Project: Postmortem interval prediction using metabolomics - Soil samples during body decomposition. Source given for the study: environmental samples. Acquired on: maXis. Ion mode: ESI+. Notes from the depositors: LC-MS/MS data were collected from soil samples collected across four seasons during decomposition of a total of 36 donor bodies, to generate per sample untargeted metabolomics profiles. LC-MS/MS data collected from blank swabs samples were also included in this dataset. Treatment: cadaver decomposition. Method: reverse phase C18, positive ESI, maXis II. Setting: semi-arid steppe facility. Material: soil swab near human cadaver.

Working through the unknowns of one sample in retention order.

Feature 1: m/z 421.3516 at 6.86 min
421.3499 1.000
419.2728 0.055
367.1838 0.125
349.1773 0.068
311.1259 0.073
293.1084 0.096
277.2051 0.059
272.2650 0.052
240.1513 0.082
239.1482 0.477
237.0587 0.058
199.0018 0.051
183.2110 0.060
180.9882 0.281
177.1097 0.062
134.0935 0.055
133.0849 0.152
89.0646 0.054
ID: Best ion formula, uncertain: C23H49O6+. This scan alone may not settle the call.

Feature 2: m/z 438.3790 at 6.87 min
438.3805 0.320 (C23H52NO6+ precursor)
436.3557 0.048
423.3521 0.173
422.3478 0.280 (C22H48NO6+)
421.3503 1.000 (C23H49O6+)
419.3047 0.093
324.1986 0.047
295.2198 0.051
271.2616 0.047
239.1551 0.391
229.1265 0.042
188.1266 0.060 (C9H18NO3+)
183.1016 0.048 (C10H15O3+)
177.1090 0.084
143.1091 0.057
133.0855 0.128
113.1322 0.043 (C8H17+)
111.1120 0.044
ID: Best ion formula, uncertain: C23H52NO6+. This scan alone may not settle the call.

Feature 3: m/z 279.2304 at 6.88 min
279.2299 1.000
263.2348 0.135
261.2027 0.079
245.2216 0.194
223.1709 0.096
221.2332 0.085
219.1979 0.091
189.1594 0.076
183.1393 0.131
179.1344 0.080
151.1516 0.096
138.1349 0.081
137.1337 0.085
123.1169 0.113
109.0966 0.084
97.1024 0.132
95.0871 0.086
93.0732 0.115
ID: Best ion formula, uncertain: C18H31O2+.

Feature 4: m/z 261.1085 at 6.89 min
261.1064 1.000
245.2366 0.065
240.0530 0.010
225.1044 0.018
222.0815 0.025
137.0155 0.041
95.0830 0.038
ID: The ion is C13H18NaO4+. This ion alone may not settle the call.

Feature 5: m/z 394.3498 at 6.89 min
394.3508 0.051 (C21H48NO5+ precursor)
392.2305 0.042
378.3367 0.234
377.3276 1.000 (C21H45O5+)
377.2700 0.098
377.2347 0.061
279.2248 0.053
221.2404 0.049
195.1217 0.469 (C8H19O5+)
195.0910 0.068
187.1441 0.045
179.1050 0.049
136.0775 0.070
133.0872 0.047
127.1382 0.041
116.1097 0.043
89.0597 0.061
87.0435 0.042 (C4H7O2+)
ID: Likely formula C21H44O5 ([M+NH4]+, ion C21H48NO5+). Likely class: Organooxygen compounds. This scan alone may not settle the call.
Candidates for C21H44O5 [M+NH4]+, with the chance of each: 2-[2-[2-(2-tridecoxyethoxy)ethoxy]ethoxy]ethanol, CCCCCCCCCCCCCOCCOCCOCCOCCO, p=0.21 | 2-[2-[2-[2-(11-methyldodecoxy)ethoxy]ethoxy]ethoxy]ethanol, CC(C)CCCCCCCCCCOCCOCCOCCOCCO, p=0.09 | CCCCCCCCCC(C)CCOCCOCCOCCOCCO (in silico), p=0.03 | none of these, p=0.67

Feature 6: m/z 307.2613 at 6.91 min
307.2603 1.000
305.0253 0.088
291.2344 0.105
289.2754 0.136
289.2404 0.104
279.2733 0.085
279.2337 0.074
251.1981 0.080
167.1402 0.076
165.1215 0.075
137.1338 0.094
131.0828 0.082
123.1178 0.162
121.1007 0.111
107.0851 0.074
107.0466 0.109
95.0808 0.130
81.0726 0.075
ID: Best ion formula, uncertain: C20H35O2+.

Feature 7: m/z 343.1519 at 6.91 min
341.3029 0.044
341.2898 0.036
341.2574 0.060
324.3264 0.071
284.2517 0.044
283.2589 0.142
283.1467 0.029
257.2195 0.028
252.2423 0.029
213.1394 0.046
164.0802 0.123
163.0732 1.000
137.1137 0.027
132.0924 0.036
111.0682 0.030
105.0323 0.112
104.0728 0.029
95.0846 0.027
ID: Best ion formula, uncertain: C20H23O5+. Much of the strong signal is not assigned to this ion.

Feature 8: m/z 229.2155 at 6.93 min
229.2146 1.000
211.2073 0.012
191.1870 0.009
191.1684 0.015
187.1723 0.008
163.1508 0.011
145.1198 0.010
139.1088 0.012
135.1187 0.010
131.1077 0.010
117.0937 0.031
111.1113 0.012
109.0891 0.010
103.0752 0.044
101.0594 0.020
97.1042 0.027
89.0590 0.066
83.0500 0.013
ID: The ion is C14H29O2+.

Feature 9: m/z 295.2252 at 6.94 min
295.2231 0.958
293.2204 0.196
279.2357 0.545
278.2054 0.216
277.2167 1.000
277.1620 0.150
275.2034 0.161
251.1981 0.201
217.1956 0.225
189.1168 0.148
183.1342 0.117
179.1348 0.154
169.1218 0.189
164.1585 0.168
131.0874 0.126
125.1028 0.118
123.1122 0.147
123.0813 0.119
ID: Best ion formula, uncertain: C18H31O3+.

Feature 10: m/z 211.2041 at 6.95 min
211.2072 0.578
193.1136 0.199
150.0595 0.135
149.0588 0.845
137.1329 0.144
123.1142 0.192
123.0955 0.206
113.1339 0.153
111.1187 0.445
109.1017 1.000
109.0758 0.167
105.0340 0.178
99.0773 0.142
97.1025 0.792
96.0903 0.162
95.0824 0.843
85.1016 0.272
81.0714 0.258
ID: The ion is C14H27O+. This scan alone may not settle the call. Much of the strong signal is not assigned to this ion.

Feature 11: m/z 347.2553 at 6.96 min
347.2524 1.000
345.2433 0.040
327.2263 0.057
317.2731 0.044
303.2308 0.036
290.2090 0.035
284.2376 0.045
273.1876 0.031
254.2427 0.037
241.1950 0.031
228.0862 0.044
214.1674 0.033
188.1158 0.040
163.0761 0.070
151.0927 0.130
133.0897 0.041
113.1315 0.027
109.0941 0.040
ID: The ion is C20H36NaO3+. This ion alone may not settle the call.

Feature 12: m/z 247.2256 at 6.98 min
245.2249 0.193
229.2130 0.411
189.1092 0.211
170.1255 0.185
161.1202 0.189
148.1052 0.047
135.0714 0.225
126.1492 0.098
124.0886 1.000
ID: Best ion formula, uncertain: C14H31O3+. This ion alone may not settle the call.

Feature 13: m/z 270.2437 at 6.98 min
251.2051 0.026
248.2457 0.038
247.2252 0.323
237.2132 0.026
230.2202 0.077
229.2158 1.000 (C14H29O2+)
213.2070 0.025
212.1996 0.066 (C13H26NO+)
211.2051 0.502 (C14H27O+)
201.2076 0.033
200.1941 0.062
191.1757 0.031
117.0922 0.029
109.1018 0.025
103.0793 0.064
97.0985 0.026
97.0537 0.039
95.0852 0.029
ID: Best ion formula, uncertain: C16H32NO2+.

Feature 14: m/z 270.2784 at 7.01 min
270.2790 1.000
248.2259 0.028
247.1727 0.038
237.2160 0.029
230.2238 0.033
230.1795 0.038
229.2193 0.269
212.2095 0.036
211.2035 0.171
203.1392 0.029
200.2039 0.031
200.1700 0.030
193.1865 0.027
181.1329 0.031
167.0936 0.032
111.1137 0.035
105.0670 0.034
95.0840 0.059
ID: Best ion formula, uncertain: C17H36NO+.

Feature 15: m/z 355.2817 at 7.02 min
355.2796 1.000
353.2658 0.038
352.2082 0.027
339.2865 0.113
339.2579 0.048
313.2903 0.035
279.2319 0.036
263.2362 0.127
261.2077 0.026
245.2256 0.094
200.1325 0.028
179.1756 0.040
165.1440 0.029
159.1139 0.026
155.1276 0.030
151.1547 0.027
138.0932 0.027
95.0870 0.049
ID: The ion is C19H40NaO4+. This ion alone may not settle the call.
